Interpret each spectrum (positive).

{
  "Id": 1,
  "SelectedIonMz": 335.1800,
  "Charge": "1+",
  "peaks": [[70.0655, 0.433, "C4H8N+"], [72.0811, 0.468, "C4H10N+"], [74.0603, 0.472, "C3H8NO+"], [84.0809, 0.436, "C5H10N+"], [86.0965, 1.000, "C5H12N+"], [116.0707, 0.249, "C5H10NO2+"], [120.0810, 0.280, "C8H10N+"], [122.0602, 0.271, "C7H8NO+"], [129.1024, 0.199, "C6H13N2O+"], [130.0866, 0.876, "C6H12NO2+"], [132.1037, 0.247], [157.0993, 0.267], [159.1150, 0.562], [175.1078, 0.589, "C7H15N2O3+"], [192.0771, 0.239, "C11H12O3+•"], [203.1029, 0.535, "C8H15N2O4+"], [272.1600, 0.200], [281.1491, 0.958, "C14H21N2O4+ loss of 3 H2O"]]
}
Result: Tentative composition C14H27N2O7+. This scan alone may not settle the call. (p = 0.71). It comes off at 0.9 min.

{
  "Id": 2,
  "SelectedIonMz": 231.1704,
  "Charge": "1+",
  "peaks": [[69.0702, 0.025], [72.0810, 0.384, "C4H10N+"], [74.0603, 0.120, "C3H8NO+"], [86.0965, 1.000, "C5H12N+"], [87.0997, 0.067], [118.0863, 0.025], [132.1021, 0.056, "C6H14NO2+ loss of C5H9NO"], [185.1650, 0.024], [187.1443, 0.023], [231.1701, 0.059, "precursor"]]
}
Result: [M+H]+ of C11H22N2O3; a weak lead is H-Ile-Val-OH, CCC(C)C(N)C(=O)NC(C(=O)O)C(C)C or something close to it. (p = 0.51). It comes off at 0.8 min.
Structure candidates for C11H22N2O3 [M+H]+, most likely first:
51% H-Ile-Val-OH, CCC(C)C(N)C(=O)NC(C(=O)O)C(C)C
6% Leucylvaline, CC(C)CC(N)C(=O)NC(C(=O)O)C(C)C
43% none of these

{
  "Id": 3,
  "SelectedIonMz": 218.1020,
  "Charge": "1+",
  "peaks": [[60.0448, 0.365, "C2H6NO+"], [71.0494, 0.139, "C4H7O+"], [72.0810, 0.226, "C4H10N+"], [74.0603, 0.090, "C3H8NO+"], [84.0445, 0.348, "C4H6NO+"], [84.0808, 0.174, "C5H10N+"], [86.0965, 0.425, "C5H12N+"], [90.0550, 0.305, "C3H8NO2+"], [102.0550, 0.266, "C4H8NO2+"], [114.0663, 0.084], [120.0809, 0.124, "C8H10N+ loss of CH6O5"], [130.0501, 1.000, "C5H8NO3+ loss of C4H8O2"], [131.0536, 0.072], [132.1021, 0.391, "C6H14NO2+ loss of C3H2O3"], [148.0606, 0.631, "C5H10NO4+ loss of C4H6O"], [173.1286, 0.245], [184.0970, 0.077], [202.1079, 0.095]]
}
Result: [M+H]+ of C9H15NO5; a weak lead is 2-(butanoylamino)pentanedioic acid, CCCC(=O)NC(CCC(=O)O)C(=O)O or something close to it. (p = 0.59). It comes off at 0.9 min.
Structure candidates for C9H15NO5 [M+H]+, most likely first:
32% 2-(butanoylamino)pentanedioic acid, CCCC(=O)NC(CCC(=O)O)C(=O)O
68% none of these

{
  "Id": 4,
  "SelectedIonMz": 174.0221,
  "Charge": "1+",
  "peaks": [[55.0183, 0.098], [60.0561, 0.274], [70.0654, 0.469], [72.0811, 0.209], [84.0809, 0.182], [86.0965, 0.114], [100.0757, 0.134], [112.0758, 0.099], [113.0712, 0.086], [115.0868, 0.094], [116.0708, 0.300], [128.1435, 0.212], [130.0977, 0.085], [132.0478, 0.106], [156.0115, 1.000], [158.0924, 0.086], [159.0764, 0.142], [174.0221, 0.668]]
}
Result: Neutral losses: H2O to 156.0115. Small ions: 70.0654 C4H8N+, 55.0183 C3H3O+. It comes off at 0.9 min.

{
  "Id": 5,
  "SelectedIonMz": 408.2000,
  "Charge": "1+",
  "peaks": [[70.0654, 0.573, "C4H8N+"], [72.0811, 0.485, "C4H10N+"], [84.0445, 0.242, "C4H6NO+"], [84.0809, 0.641, "C5H10N+"], [86.0965, 0.888, "C5H12N+"], [101.0710, 0.242, "C4H9N2O+"], [120.0810, 1.000, "C8H10N+"], [129.0659, 0.263, "C5H9N2O2+"], [129.1024, 0.441, "C6H13N2O+"], [130.0865, 0.241, "C6H12NO2+"], [136.0760, 0.750, "C8H10NO+"], [147.1131, 0.218, "C6H15N2O2+"], [166.0886, 0.305], [182.0814, 0.192, "C9H12NO3+"], [187.1080, 0.188, "C8H15N2O3+"], [212.0918, 0.309, "C10H14NO4+"], [229.1180, 0.465, "C10H17N2O4+"], [249.1595, 0.248, "C14H21N2O2+"]]
}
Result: Tentative composition C16H30N3O9+. (p = 0.52). It comes off at 0.9 min.

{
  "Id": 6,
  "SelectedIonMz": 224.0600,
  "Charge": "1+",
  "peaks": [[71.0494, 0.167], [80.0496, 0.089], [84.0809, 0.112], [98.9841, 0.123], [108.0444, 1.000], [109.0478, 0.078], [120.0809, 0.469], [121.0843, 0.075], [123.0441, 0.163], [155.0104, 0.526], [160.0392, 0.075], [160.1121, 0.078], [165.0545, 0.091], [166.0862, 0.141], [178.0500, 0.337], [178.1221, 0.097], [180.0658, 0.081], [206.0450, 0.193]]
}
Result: Small ions: 120.0809 C8H10N+, 84.0809 C5H10N+, 80.0496 C5H6N+. It comes off at 0.8 min.

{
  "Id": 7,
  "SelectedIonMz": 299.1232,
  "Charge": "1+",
  "peaks": [[70.0654, 1.000, "C4H8N+"], [72.0810, 0.290, "C4H10N+"], [84.0809, 0.579, "C5H10N+"], [86.0965, 0.759, "C5H12N+"], [87.0441, 0.158, "C4H7O2+"], [116.0707, 0.438, "C5H10NO2+"], [130.0865, 0.163, "C6H12NO2+"], [178.0863, 0.289, "C10H12NO2+"], [183.1493, 0.163, "C10H19N2O+"], [187.1079, 0.556, "C8H15N2O3+"], [192.0292, 0.146], [194.0815, 0.454, "C10H12NO3+"], [221.0921, 0.350, "C11H13N2O3+ loss of C2H6O3"], [222.0761, 0.833, "C11H12NO4+ loss of C2H7NO2"], [236.0914, 0.223, "C12H14NO4+ loss of CH5NO2"], [239.1024, 0.309, "C11H15N2O4+ loss of C2H4O2"], [246.0760, 0.321, "C13H12NO4+ loss of 2 H2O + NH3"], [264.0862, 0.750, "C13H14NO5+ loss of H2O + NH3"]]
}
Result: Tentative composition C13H19N2O6+. (p = 0.74). It comes off at 0.8 min.
Structure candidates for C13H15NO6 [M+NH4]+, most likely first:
16% O=C(O)CCc1cc(O)c2n(c1=O)C(C(=O)O)CCC2
84% none of these

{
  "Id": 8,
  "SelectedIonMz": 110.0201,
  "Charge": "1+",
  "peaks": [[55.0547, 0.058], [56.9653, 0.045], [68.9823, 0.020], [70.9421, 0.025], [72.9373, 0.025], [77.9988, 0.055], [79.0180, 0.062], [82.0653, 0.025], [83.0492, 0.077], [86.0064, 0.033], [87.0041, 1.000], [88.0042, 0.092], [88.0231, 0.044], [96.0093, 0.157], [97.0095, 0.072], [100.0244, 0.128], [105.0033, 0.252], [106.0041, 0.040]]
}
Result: Reads as magnesium adduct ion (MgC2H4N3O+). (p = 0.91). It comes off at 0.8 min.

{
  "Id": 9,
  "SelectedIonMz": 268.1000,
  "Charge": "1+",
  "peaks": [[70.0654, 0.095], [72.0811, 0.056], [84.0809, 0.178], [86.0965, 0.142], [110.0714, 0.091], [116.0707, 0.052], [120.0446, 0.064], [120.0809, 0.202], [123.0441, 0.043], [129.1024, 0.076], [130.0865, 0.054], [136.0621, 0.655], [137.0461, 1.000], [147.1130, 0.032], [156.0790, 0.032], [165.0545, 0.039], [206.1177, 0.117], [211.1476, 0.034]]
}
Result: Small ions: 120.0809 C8H10N+, 116.0707 C5H10NO2+, 86.0965 C5H12N+, 84.0809 C5H10N+, 72.0811 C4H10N+, 70.0654 C4H8N+. It comes off at 0.8 min.

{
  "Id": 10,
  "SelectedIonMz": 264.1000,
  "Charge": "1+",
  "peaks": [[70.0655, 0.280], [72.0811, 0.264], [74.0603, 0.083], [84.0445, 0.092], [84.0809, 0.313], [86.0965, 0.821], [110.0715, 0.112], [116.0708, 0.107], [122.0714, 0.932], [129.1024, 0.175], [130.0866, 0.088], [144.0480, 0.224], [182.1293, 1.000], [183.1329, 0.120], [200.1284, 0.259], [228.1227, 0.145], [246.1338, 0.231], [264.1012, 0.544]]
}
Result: Neutral losses: HCl to 228.1227. Small ions: 116.0708 C5H10NO2+, 86.0965 C5H12N+, 84.0809 C5H10N+, 84.0445 C4H6NO+, 74.0603 C3H8NO+, 72.0811 C4H10N+, 70.0655 C4H8N+. It comes off at 0.8 min.

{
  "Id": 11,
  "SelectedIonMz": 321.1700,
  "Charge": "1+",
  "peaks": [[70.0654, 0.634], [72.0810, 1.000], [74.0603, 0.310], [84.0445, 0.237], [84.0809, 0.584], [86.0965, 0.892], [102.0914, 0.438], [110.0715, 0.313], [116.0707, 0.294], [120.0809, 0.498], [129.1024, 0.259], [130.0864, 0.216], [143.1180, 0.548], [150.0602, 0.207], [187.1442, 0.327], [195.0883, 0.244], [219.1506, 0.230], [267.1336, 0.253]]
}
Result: Small ions: 120.0809 C8H10N+, 116.0707 C5H10NO2+, 86.0965 C5H12N+, 84.0809 C5H10N+, 84.0445 C4H6NO+, 74.0603 C3H8NO+, 72.0810 C4H10N+, 70.0654 C4H8N+. It comes off at 0.9 min.

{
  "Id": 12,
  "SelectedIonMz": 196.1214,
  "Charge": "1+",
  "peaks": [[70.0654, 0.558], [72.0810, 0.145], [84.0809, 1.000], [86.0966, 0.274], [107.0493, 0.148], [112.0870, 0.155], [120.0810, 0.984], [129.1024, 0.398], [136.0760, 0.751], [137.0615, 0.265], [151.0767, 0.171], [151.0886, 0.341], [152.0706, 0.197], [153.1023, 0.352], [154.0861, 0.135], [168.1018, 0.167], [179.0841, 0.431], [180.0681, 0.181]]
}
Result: Small ions: 151.0767 C9H11O2+, 120.0810 C8H10N+, 86.0966 C5H12N+, 72.0810 C4H10N+. It comes off at 0.9 min.

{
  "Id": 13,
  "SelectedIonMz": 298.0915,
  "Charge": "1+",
  "peaks": [[70.0654, 0.610, "C4H8N+"], [72.0810, 0.205, "C4H10N+"], [84.0809, 0.461, "C5H10N+"], [86.0965, 0.477, "C5H12N+"], [116.0706, 0.266, "C5H10NO2+"], [130.0865, 0.199, "C6H12NO2+"], [136.0636, 0.238], [178.0863, 0.204, "C10H12NO2+"], [187.1079, 0.233], [192.0292, 0.602, "C9H6NO4+"], [194.0815, 0.368, "C10H12NO3+"], [221.0921, 0.292], [222.0761, 0.645, "C11H12NO4+ loss of C2H4O3"], [239.1026, 0.292], [246.0758, 0.296], [262.0748, 0.529], [264.0862, 0.628], [298.0915, 1.000, "precursor"]]
}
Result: Tentative composition C13H16NO7+. (p = 0.54). It comes off at 0.9 min.

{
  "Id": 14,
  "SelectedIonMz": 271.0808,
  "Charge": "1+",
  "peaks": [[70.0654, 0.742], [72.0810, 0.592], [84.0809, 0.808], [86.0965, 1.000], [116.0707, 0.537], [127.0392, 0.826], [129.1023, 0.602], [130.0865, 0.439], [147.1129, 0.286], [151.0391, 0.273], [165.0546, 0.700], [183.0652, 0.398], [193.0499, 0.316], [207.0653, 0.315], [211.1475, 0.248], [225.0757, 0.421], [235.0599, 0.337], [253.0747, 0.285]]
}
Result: Neutral losses: 2 H2O to 235.0599, CH2O2 to 225.0757, CH2O2 + H2O to 207.0653. Small ions: 116.0707 C5H10NO2+, 84.0809 C5H10N+, 70.0654 C4H8N+. It comes off at 0.9 min.

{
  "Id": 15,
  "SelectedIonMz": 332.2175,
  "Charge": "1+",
  "peaks": [[72.0810, 0.331, "C4H10N+"], [74.0603, 0.085, "C3H8NO+"], [84.0444, 0.059, "C4H6NO+"], [84.0809, 0.078, "C5H10N+"], [86.0965, 1.000, "C5H12N+"], [87.0997, 0.059], [102.0550, 0.086, "C4H8NO2+"], [130.0865, 0.144, "C6H12NO2+"], [132.1021, 0.158, "C6H14NO2+"], [155.0816, 0.074, "C7H11N2O2+"], [173.0922, 0.117, "C7H13N2O3+"], [175.1078, 0.091, "C7H15N2O3+"], [185.1651, 0.270, "C10H21N2O+"], [186.1239, 0.059, "C8H16N3O2+"], [199.1808, 0.130, "C11H23N2O+"], [201.0873, 0.077, "C8H13N2O4+"], [203.1029, 0.095, "C8H15N2O4+"], [213.1598, 0.110, "C11H21N2O2+"]]
}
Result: Ion C15H30N3O5+, likely [M+H]+ of C15H29N3O5; structure open. (p = 0.93). It comes off at 0.9 min.
Structure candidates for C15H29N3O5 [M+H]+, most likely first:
9% Ile-Ile-Ser, CCC(C)C(N)C(=O)NC(C(=O)NC(CO)C(=O)O)C(C)CC
8% Ile-Leu-Ser, CCC(C)C(N)C(=O)NC(CC(C)C)C(=O)NC(CO)C(=O)O
7% Leu-Ile-Ser, CCC(C)C(NC(=O)C(N)CC(C)C)C(=O)NC(CO)C(=O)O
5% Leu-Leu-Ser, CC(C)CC(N)C(=O)NC(CC(C)C)C(=O)NC(CO)C(=O)O
71% none of these

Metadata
Organism: Mus musculus
Mass spectrometer: Q Exactive
Health: obstructive sleep apnea model
Medium: high-fat diet
Time: age 10 weeks
Method: RPLC positive mode Q Exactive
Material: feces
Treatment: intermittent hypoxia and hypercapnia
Genotype: Ldlr knockout
Dataset: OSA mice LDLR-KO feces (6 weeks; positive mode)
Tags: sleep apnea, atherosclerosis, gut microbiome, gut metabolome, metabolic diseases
